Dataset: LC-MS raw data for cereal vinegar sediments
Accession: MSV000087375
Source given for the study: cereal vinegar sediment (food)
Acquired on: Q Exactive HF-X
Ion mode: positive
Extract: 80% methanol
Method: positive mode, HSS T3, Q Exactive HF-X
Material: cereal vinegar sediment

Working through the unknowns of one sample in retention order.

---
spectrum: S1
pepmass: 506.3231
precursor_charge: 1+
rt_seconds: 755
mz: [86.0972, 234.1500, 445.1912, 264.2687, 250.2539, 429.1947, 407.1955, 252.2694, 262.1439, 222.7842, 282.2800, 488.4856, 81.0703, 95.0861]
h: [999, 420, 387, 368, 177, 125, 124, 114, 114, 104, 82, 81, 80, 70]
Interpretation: Small ions: 95.0861 C7H11+, 86.0972 C5H12N+, 81.0703 C6H9+. Often a marker: 86.0972 (leucine or isoleucine immonium); isomers are possible.

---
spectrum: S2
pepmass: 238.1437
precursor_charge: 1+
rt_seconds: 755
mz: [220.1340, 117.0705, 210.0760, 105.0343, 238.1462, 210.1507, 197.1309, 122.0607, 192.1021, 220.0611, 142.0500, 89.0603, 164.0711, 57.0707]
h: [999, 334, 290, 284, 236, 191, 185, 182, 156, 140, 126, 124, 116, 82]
label: ["C13H18NO2+", "C9H9+", null, "C7H5O+", "C13H20NO3+ precursor", "C12H20NO2+", null, "C7H8NO+", "C11H14NO2+", null, "C6H8NO3+", null, "C9H10NO2+", "C4H9+"]
Interpretation: Likely formula C13H19NO3 ([M+H]+, ion C13H20NO3+). (p = 0.86)

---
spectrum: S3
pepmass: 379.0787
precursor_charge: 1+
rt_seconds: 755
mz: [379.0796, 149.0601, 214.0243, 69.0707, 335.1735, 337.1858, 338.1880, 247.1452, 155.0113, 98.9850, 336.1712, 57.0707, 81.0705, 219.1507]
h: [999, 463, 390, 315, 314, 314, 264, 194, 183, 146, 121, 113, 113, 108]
label: ["C19H16NaO7+ precursor", "C9H9O2+", "C10H7NaO4+•", "C5H9+", null, null, null, null, null, null, null, "C4H9+", "C6H9+", null]
Interpretation: Ion formula probably C19H16NaO7+. (p = 0.56)

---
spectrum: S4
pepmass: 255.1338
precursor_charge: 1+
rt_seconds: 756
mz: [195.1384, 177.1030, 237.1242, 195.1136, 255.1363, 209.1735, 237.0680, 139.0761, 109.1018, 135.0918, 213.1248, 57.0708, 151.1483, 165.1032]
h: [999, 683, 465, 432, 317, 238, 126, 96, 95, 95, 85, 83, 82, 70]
label: [null, "C10H13N2O+", "C12H17N2O3+", "C10H15N2O2+", "C12H19N2O4+ precursor", null, null, "C8H11O2+", "C8H13+", "C8H11N2+", "C10H17N2O3+", "C4H9+", "C11H19+", "C9H13N2O+"]
Interpretation: Likely formula C12H18N2O4 ([M+H]+, ion C12H19N2O4+). (p = 0.84)

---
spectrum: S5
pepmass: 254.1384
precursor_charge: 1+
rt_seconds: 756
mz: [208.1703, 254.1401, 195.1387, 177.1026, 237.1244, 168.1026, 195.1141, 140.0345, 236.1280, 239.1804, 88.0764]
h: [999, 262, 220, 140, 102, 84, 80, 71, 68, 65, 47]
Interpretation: Ion formula probably C13H20NO4+. This scan alone may not settle the call. Some main peaks are unassigned, so the spectrum may be mixed.

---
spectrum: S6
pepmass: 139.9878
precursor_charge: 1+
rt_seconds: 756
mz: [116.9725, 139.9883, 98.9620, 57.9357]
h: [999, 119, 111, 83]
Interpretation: Likely inorganic or metal-containing ion. (p = 0.80)

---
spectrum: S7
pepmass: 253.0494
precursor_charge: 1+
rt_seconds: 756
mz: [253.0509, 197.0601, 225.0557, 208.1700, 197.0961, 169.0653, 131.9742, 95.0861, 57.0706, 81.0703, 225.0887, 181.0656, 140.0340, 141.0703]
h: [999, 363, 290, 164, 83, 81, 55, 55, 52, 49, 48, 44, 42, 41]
label: ["C15H9O4+ precursor", "C13H9O2+", "C14H9O3+", null, null, "C12H9O+", null, null, null, null, null, "C13H9O+", null, null]
Interpretation: Likely formula C15H8O4 ([M+H]+, ion C15H9O4+). This scan alone may not settle the call. (p = 0.78)

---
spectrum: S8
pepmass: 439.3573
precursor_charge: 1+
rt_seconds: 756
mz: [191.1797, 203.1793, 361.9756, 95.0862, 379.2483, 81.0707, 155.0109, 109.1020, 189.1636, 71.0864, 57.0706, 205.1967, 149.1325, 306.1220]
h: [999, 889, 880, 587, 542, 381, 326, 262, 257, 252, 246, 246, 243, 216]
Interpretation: Small ions: 109.1020 C8H13+, 95.0862 C7H11+, 81.0707 C6H9+, 71.0864 C5H11+, 57.0706 C4H9+.

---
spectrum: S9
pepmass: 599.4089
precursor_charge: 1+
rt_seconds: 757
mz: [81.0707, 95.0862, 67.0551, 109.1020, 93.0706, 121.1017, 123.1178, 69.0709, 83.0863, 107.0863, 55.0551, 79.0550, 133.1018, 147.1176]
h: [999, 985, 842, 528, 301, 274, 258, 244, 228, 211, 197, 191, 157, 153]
label: ["C6H9+", "C7H11+", "C5H7+", "C8H13+", "C7H9+", "C9H13+", "C9H15+", "C5H9+", "C6H11+", "C8H11+", "C4H7+", "C6H7+", "C10H13+", "C11H15+"]
Interpretation: Ion formula probably C40H55O4+. The call may need more than this one scan. (p = 0.75)

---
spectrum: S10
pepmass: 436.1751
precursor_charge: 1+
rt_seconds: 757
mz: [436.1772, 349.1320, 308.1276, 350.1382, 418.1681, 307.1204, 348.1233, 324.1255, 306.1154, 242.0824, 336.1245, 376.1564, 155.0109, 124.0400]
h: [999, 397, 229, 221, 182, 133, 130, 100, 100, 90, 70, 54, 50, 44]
label: ["C25H26NO6+ precursor", "C21H19NO4+•", "C16H20O6+•", null, "C25H24NO5+", null, null, "C19H18NO4+", null, "C14H12NO3+", "C20H18NO4+", "C23H22NO4+", null, "C6H6NO2+"]
Interpretation: Ion formula probably C25H26NO6+. (p = 0.80)

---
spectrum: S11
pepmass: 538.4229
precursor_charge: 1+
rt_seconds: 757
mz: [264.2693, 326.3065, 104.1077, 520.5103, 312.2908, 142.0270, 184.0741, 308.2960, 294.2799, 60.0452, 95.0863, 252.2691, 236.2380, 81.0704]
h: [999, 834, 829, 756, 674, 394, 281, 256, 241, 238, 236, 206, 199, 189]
label: ["C18H34N+", "C20H40NO2+", "C5H14NO+", null, "C19H38NO2+", "C2H9NO4P+", "C5H15NO4P+", null, "C19H36NO+", "C2H6NO+", "C7H11+", "C17H34N+", "C16H30N+", "C6H9+"]
Interpretation: Probably LPE O-23:0, C28H60NO6P, as [M+H]+. (p = 0.82)

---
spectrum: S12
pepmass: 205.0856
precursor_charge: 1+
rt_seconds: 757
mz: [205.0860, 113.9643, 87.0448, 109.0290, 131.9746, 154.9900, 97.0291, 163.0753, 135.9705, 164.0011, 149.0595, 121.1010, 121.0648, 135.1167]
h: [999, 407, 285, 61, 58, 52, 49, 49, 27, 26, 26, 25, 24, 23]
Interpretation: Ion formula probably C12H13O3+.

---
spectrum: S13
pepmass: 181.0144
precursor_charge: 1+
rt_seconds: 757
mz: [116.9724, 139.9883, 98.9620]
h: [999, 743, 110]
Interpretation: Likely inorganic or metal-containing ion. (p = 0.80)

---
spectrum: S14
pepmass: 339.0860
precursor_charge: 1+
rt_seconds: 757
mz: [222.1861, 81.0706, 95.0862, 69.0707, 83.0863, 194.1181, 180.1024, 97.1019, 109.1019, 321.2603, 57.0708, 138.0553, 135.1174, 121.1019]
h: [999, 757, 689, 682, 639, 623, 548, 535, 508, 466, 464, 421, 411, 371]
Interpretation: Ion formula probably C19H15O6+.

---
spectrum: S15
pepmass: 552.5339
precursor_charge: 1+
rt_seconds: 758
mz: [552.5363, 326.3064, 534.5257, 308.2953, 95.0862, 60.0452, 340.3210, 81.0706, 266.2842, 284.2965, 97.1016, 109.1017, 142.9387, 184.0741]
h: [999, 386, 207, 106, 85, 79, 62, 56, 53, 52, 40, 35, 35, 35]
label: ["C35H70NO3+ precursor", "C20H40NO2+", "C35H68NO2+", "C20H38NO+", "C7H11+", "C2H6NO+", null, "C6H9+", null, "C18H38NO+", "C7H13+", "C8H13+", null, null]
Interpretation: A weak lead: Cer 35:0;O3, C35H71NO4, [M+H-H2O]+. (p = 0.55)
